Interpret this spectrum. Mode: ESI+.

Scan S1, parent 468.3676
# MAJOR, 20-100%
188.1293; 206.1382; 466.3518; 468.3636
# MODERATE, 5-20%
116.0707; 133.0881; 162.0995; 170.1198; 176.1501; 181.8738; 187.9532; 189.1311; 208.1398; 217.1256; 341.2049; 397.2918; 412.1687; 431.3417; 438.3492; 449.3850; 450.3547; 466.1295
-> Tentative composition C27H50NO5+. RT 7.7 min.

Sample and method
Source: Homo sapiens
Acquired on: maXis
Study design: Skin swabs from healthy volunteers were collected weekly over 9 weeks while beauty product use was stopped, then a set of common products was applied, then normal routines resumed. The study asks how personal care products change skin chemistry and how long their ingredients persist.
Time: week 5.5
Material: skin swab, Face
Treatment: common beauty products applied
Method: C18 positive ESI, maXis Q-TOF
Clinical group: healthy
Project: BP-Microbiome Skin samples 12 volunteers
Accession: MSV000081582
